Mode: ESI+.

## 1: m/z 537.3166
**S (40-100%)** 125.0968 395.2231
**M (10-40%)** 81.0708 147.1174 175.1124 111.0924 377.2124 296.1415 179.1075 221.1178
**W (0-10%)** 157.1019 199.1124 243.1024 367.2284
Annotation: Small ions: 157.1019 C12H13+, 147.1174 C11H15+, 125.0968 C8H13O+, 111.0924 C6H11N2+, 81.0708 C6H9+. No formula scored well. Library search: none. Observed at 465 s.

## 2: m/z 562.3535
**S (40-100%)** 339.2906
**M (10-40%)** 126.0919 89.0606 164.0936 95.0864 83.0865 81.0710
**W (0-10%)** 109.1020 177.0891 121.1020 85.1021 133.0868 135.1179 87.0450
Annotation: Tentative composition C28H53NO8P+. The call may need more than this one scan. Confidence 0.52. Observed at 440 s.
Peak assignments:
- m/z 81.0710 C6H9+
- m/z 83.0865 C6H11+
- m/z 85.1021 C6H13+
- m/z 87.0450 C4H7O2+
- m/z 95.0864 C7H11+
- m/z 109.1020 C8H13+
- m/z 121.1020 C9H13+
- m/z 126.0919 C7H12NO+
- m/z 135.1179 C10H15+
- m/z 164.0936 C6H14NO4+
- m/z 339.2906 C21H39O3+

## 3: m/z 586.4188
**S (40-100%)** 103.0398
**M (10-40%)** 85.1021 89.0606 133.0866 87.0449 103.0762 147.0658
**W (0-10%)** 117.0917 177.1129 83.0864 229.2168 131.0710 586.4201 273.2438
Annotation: Tentatively CCCCCCCCCCOCCOCCOCCOCCOCCOCCOCCOCCOCC(=O)O or a related isomer (C28H56O11, [M+NH4]+). Confidence 0.60. Observed at 427 s.
Chance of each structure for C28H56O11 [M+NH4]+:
- CCCCCCCCCCOCCOCCOCCOCCOCCOCCOCCOCCOCC(=O)O 0.60
- something else 0.40
Peak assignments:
- m/z 83.0864 C6H11+
- m/z 85.1021 C6H13+
- m/z 87.0449 C4H7O2+
- m/z 89.0606 C4H9O2+
- m/z 103.0398 C4H7O3+
- m/z 103.0762 C5H11O2+
- m/z 117.0917 C6H13O2+
- m/z 131.0710 C6H11O3+
- m/z 133.0866 C6H13O3+
- m/z 147.0658 C6H11O4+
- m/z 177.1129 C8H17O4+
- m/z 229.2168 C14H29O2+
- m/z 273.2438 C16H33O3+
- m/z 586.4201 C28H60NO11+ (precursor)

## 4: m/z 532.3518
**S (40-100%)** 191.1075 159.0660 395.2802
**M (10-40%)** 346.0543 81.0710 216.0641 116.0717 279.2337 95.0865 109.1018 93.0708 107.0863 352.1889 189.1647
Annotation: Small ions: 159.0660 C7H11O4+, 116.0717 C5H10NO2+, 109.1018 C8H13+, 107.0863 C8H11+, 95.0865 C7H11+, 93.0708 C7H9+. Formula candidates: C27H50NO9+ 0.12. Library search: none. Observed at 456 s.

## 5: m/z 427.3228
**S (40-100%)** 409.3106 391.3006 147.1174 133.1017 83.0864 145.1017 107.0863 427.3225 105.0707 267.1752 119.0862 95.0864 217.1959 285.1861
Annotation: The ion is C28H43O3+. Likely class: Steroids and steroid derivatives. Confidence 1.00. Observed at 459 s.
Peak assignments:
- m/z 83.0864 C6H11+
- m/z 95.0864 C7H11+
- m/z 105.0707 C8H9+
- m/z 107.0863 C8H11+
- m/z 119.0862 C9H11+
- m/z 133.1017 C10H13+
- m/z 145.1017 C11H13+
- m/z 147.1174 C11H15+
- m/z 217.1959 C16H25+
- m/z 267.1752 C19H23O+ loss of C9H20O2
- m/z 285.1861 C19H25O2+ loss of C9H18O
- m/z 391.3006 C28H39O+ loss of 2 H2O
- m/z 427.3225 C28H43O3+ (precursor)

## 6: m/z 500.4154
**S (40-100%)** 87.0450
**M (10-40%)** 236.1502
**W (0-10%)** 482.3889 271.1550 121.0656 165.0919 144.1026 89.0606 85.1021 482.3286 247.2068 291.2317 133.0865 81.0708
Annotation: Small ions: 121.0656 C8H9O+, 87.0450 C4H7O2+. No formula scored well. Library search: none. Observed at 466 s.

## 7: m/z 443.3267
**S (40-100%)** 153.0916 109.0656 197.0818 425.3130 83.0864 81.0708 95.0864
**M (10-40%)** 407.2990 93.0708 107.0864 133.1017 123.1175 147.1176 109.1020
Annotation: Small ions: 147.1176 C11H15+, 133.1017 C10H13+, 123.1175 C9H15+, 109.1020 C8H13+, 109.0656 C7H9O+, 107.0864 C8H11+, 95.0864 C7H11+, 93.0708 C7H9+, 83.0864 C6H11+, 81.0708 C6H9+. No formula scored well. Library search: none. Observed at 447 s.

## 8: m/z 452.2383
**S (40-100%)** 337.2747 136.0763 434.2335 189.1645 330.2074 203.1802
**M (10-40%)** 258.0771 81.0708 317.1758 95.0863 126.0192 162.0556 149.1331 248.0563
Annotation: Small ions: 149.1331 C11H17+, 136.0763 C8H10NO+, 126.0192 C5H4NO3+, 95.0863 C7H11+, 81.0708 C6H9+. Often a marker: 136.0763 (tyrosine immonium); isomers are possible. No formula scored well. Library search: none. Observed at 450 s.

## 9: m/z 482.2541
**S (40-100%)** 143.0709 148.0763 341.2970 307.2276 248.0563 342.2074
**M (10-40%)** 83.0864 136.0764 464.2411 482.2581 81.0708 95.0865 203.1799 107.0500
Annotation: Small ions: 143.0709 C7H11O3+, 136.0764 C8H10NO+, 107.0500 C7H7O+, 95.0865 C7H11+, 83.0864 C6H11+, 81.0708 C6H9+. Often a marker: 136.0764 (tyrosine immonium); isomers are possible. No formula scored well. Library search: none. Observed at 437 s.

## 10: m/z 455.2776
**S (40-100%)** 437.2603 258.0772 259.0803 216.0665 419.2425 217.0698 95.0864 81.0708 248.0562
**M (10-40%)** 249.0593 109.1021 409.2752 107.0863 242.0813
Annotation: Small ions: 109.1021 C8H13+, 107.0863 C8H11+, 95.0864 C7H11+, 81.0708 C6H9+. No formula scored well. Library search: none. Observed at 452 s.

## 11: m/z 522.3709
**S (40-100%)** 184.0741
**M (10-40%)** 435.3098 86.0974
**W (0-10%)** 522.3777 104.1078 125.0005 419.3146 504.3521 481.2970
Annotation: Small ions: 104.1078 C5H14NO+, 86.0974 C5H12N+. No formula scored well. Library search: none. Observed at 446 s.

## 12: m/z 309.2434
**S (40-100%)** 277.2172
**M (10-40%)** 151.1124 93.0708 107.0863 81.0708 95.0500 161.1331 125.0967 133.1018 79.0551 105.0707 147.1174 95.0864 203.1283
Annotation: Probably FA 18:3;O methyl ester, C19H32O3, as [M+H]+. Confidence 0.75. Observed at 466 s.
Peak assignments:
- m/z 79.0551 C6H7+
- m/z 81.0708 C6H9+
- m/z 93.0708 C7H9+
- m/z 95.0500 C6H7O+
- m/z 95.0864 C7H11+
- m/z 105.0707 C8H9+
- m/z 107.0863 C8H11+
- m/z 125.0967 C8H13O+ loss of C11H20O2
- m/z 133.1018 C10H13+ loss of C9H20O3
- m/z 147.1174 C11H15+ loss of C8H18O3
- m/z 151.1124 C10H15O+ loss of C9H18O2
- m/z 161.1331 C12H17+ loss of C7H16O3
- m/z 277.2172 C18H29O2+ loss of CH4O

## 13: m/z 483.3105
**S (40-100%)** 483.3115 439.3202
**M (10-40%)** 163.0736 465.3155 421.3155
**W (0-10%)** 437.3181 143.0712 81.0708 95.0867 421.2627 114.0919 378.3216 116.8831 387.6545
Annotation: Neutral losses: CO2 to 439.3202. Small ions: 143.0712 C7H11O3+, 95.0867 C7H11+, 81.0708 C6H9+. No formula scored well. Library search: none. Observed at 453 s.

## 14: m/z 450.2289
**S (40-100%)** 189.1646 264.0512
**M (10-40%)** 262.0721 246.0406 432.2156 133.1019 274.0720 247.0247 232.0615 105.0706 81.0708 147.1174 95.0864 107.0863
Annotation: Likely formula C27H31NO5 ([M+H]+, ion C27H32NO5+). Likely class: Pyridines and derivatives. Confidence 0.86. Observed at 461 s.
Peak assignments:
- m/z 81.0708 C6H9+
- m/z 95.0864 C7H11+
- m/z 105.0706 C8H9+
- m/z 107.0863 C8H11+
- m/z 133.1019 C10H13+
- m/z 147.1174 C11H15+
- m/z 189.1646 C14H21+
- m/z 232.0615 C12H10NO4+
- m/z 246.0406 C12H8NO5+
- m/z 262.0721 C13H12NO5+ loss of C14H20
- m/z 274.0720 C14H12NO5+ loss of C13H20

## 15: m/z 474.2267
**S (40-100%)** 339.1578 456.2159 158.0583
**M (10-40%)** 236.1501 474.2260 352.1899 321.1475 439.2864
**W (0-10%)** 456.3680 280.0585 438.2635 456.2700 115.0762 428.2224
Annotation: Tentative composition C27H33NNaO5+. Another ion of the same compound would help confirm this. Confidence 0.89. Observed at 440 s.
Peak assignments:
- m/z 115.0762 C6H11O2+
- m/z 158.0583 C8H9NNaO+
- m/z 236.1501 C10H22NO5+
- m/z 280.0585 C14H11NNaO4+ loss of C13H22O
- m/z 321.1475 C19H22NaO3+ loss of C8H11NO2
- m/z 339.1578 C19H24NaO4+ loss of C8H9NO
- m/z 352.1899 C20H27NNaO3+ loss of C7H6O2
- m/z 428.2224 C26H31NNaO3+ loss of CH2O2
- m/z 456.2159 C27H31NNaO4+ loss of H2O
- m/z 474.2260 C27H33NNaO5+ (precursor)

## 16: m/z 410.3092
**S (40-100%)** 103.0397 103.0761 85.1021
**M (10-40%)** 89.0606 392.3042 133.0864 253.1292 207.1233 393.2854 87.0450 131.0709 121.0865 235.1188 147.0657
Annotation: Small ions: 133.0864 C6H13O3+, 131.0709 C6H11O3+, 121.0865 C5H13O3+, 103.0761 C5H11O2+, 103.0397 C4H7O3+, 89.0606 C4H9O2+, 87.0450 C4H7O2+, 85.1021 C6H13+. Often a marker: 133.0864 (polyethylene glycol unit), 89.0606 (polyethylene glycol unit); isomers are possible. No formula scored well. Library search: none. Observed at 430 s.

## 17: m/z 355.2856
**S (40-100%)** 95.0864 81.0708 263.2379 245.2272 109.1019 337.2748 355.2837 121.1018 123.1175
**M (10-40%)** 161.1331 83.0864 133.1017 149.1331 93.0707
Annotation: Likely formula C21H38O4 ([M+H]+, ion C21H39O4+). Confidence 0.96. Observed at 463 s.
Peak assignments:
- m/z 81.0708 C6H9+
- m/z 83.0864 C6H11+
- m/z 93.0707 C7H9+
- m/z 95.0864 C7H11+
- m/z 109.1019 C8H13+
- m/z 121.1018 C9H13+
- m/z 123.1175 C9H15+
- m/z 133.1017 C10H13+
- m/z 149.1331 C11H17+
- m/z 161.1331 C12H17+ loss of C9H22O4
- m/z 245.2272 C18H29+ loss of C3H10O4
- m/z 263.2379 C18H31O+ loss of C3H8O3
- m/z 337.2748 C21H37O3+ loss of H2O
- m/z 355.2837 C21H39O4+ (precursor)

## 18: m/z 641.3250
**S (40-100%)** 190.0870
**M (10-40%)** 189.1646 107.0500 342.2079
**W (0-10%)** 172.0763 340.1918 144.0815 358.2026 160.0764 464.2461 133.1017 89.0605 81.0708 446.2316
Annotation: Small ions: 107.0500 C7H7O+. Formula candidates: C38H45N2O7+ 0.49. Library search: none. Observed at 457 s.

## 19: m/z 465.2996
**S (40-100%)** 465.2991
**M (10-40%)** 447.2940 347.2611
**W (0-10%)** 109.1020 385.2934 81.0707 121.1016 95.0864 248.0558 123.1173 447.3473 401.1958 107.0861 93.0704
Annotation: Small ions: 123.1173 C9H15+, 121.1016 C9H13+, 109.1020 C8H13+, 107.0861 C8H11+, 95.0864 C7H11+, 93.0704 C7H9+, 81.0707 C6H9+. No formula scored well. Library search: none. Observed at 465 s.

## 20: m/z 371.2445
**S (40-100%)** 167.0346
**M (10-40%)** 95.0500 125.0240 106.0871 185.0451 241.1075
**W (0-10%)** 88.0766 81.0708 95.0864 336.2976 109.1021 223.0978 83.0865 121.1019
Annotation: Tentative composition C20H35O6+. Confidence 0.83. Observed at 465 s.
Peak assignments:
- m/z 81.0708 C6H9+
- m/z 95.0500 C6H7O+
- m/z 95.0864 C7H11+
- m/z 109.1021 C8H13+
- m/z 125.0240 C6H5O3+
- m/z 167.0346 C8H7O4+
- m/z 185.0451 C8H9O5+ loss of C12H26O
- m/z 241.1075 C12H17O5+ loss of C8H18O

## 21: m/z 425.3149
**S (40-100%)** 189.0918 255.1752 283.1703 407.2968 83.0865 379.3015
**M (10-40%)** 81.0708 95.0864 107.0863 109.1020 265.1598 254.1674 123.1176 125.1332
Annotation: Small ions: 125.1332 C9H17+, 123.1176 C9H15+, 109.1020 C8H13+, 107.0863 C8H11+, 95.0864 C7H11+, 83.0865 C6H11+, 81.0708 C6H9+. No formula scored well. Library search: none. Observed at 456 s.

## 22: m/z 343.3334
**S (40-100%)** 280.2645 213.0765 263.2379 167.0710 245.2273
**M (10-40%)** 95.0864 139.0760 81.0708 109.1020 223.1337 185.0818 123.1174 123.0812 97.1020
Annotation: Small ions: 123.1174 C9H15+, 123.0812 C8H11O+, 109.1020 C8H13+, 97.1020 C7H13+, 95.0864 C7H11+, 81.0708 C6H9+. No formula scored well. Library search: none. Observed at 428 s.

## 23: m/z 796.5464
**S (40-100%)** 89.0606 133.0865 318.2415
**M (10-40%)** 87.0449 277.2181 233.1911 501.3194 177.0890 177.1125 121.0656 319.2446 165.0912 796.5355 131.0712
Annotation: Tentatively Triton X-100.13, CC(C)(C)CC(C)(C)c1ccc(OCCOCCOCCOCCOCCOCCOCCOCCOCCOCCOCCOCCOCCO)cc1 or a related isomer (C40H74O14, [M+NH4]+). Confidence 0.51. Observed at 434 s.
Chance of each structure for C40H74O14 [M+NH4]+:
- Triton X-100.13, CC(C)(C)CC(C)(C)c1ccc(OCCOCCOCCOCCOCCOCCOCCOCCOCCOCCOCCOCCOCCO)cc1 0.33
- CCCCCCCCc1ccc(OCCOCCOCCOCCOCCOCCOCCOCCOCCOCCOCCOCCOCCO)cc1 0.17
- something else 0.50
Peak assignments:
- m/z 87.0449 C4H7O2+
- m/z 89.0606 C4H9O2+
- m/z 121.0656 C8H9O+
- m/z 131.0712 C6H11O3+
- m/z 133.0865 C6H13O3+
- m/z 165.0912 C10H13O2+
- m/z 177.1125 C8H17O4+
- m/z 233.1911 C16H25O+
- m/z 277.2181 C18H29O2+

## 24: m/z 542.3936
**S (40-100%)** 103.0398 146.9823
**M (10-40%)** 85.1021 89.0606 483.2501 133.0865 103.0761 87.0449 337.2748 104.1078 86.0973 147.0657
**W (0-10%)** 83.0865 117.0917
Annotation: Tentatively CCCCCCCCCCOCCOCCOCCOCCOCCOCCOCCOCC(=O)O or a related isomer (C26H52O10, [M+NH4]+). Confidence 0.57. Observed at 428 s.
Chance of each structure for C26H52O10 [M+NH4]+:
- CCCCCCCCCCOCCOCCOCCOCCOCCOCCOCCOCC(=O)O 0.57
- something else 0.43
Peak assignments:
- m/z 83.0865 C6H11+
- m/z 85.1021 C6H13+
- m/z 87.0449 C4H7O2+
- m/z 89.0606 C4H9O2+
- m/z 103.0398 C4H7O3+
- m/z 103.0761 C5H11O2+
- m/z 117.0917 C6H13O2+
- m/z 133.0865 C6H13O3+
- m/z 147.0657 C6H11O4+

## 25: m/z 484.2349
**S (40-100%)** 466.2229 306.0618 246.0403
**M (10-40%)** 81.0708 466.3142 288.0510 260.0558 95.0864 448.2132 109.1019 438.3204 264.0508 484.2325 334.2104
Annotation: The ion is C27H34NO7+. Confidence 0.94. Observed at 450 s.
Peak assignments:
- m/z 81.0708 C6H9+
- m/z 95.0864 C7H11+
- m/z 109.1019 C8H13+
- m/z 246.0403 C12H8NO5+
- m/z 260.0558 C13H10NO5+
- m/z 264.0508 C12H10NO6+
- m/z 288.0510 C14H10NO6+ loss of C13H24O
- m/z 306.0618 C14H12NO7+ loss of C13H22
- m/z 448.2132 C27H30NO5+ loss of 2 H2O
- m/z 484.2325 C27H34NO7+ (precursor)

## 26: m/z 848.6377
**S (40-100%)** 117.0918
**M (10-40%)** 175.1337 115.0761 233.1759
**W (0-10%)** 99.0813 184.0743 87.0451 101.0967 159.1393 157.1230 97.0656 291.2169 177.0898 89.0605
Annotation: Likely CC(O)COC(C)COC(C)COC(C)COC(C)COC(C)COC(C)COC(C)COC(C)COC(C)COC(C)COC(C)COC(C)COC(C)CO (C42H86O15, [M+NH4]+). Likely class: Organooxygen compounds. Confidence 0.78. Observed at 435 s.
Chance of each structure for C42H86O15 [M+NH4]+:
- CC(O)COC(C)COC(C)COC(C)COC(C)COC(C)COC(C)COC(C)COC(C)COC(C)COC(C)COC(C)COC(C)COC(C)CO 0.78
- something else 0.22
Peak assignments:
- m/z 87.0451 C4H7O2+
- m/z 99.0813 C6H11O+
- m/z 101.0967 C6H13O+
- m/z 115.0761 C6H11O2+
- m/z 117.0918 C6H13O2+
- m/z 175.1337 C9H19O3+
- m/z 233.1759 C12H25O4+

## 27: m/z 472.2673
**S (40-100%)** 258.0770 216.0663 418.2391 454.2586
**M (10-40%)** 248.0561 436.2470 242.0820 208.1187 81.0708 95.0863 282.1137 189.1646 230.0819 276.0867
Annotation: Neutral losses: H2O to 454.2586, 2 H2O to 436.2470. Small ions: 95.0863 C7H11+, 81.0708 C6H9+. Formula candidates: C25H39NNaO6+ 0.26. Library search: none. Observed at 442 s.

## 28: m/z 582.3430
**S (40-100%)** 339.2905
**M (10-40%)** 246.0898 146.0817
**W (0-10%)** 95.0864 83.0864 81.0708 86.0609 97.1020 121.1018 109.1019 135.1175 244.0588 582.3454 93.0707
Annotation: Likely formula C32H49NO7 ([M+Na]+, ion C32H49NNaO7+). Another ion of the same compound would help confirm this. Confidence 0.72. Observed at 427 s.
Peak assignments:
- m/z 81.0708 C6H9+
- m/z 83.0864 C6H11+
- m/z 86.0609 C4H8NO+
- m/z 95.0864 C7H11+
- m/z 97.1020 C7H13+
- m/z 109.1019 C8H13+
- m/z 121.1018 C9H13+
- m/z 135.1175 C10H15+
- m/z 146.0817 C6H12NO3+
- m/z 244.0588 C11H11NNaO4+
- m/z 246.0898 C15H13NNaO+
- m/z 339.2905 C21H39O3+
- m/z 582.3454 C32H49NNaO7+ (precursor)

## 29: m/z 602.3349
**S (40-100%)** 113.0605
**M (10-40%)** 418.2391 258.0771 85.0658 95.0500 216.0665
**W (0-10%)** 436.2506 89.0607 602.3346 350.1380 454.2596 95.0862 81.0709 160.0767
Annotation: Tentative composition C33H48NO9+. Confidence 0.60. Observed at 459 s.
Peak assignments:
- m/z 85.0658 C5H9O+
- m/z 95.0500 C6H7O+
- m/z 113.0605 C6H9O2+
- m/z 216.0665 C12H10NO3+
- m/z 258.0771 C14H12NO4+
- m/z 436.2506 C27H34NO4+ loss of C6H14O5
- m/z 602.3346 C33H48NO9+ (precursor)

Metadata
Source: Epicoccum nigrum
Acquired on: Q Exactive
Preparation in this study: Crude extracts of 1 L cultures grown for 1 week; analysed on a Q Exactive mass spectrometer.
Time: 1 week
Setting: dark
Material: crude extract of culture
Strain: cf0051
Dataset: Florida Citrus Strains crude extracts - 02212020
Tags: citrus
MassIVE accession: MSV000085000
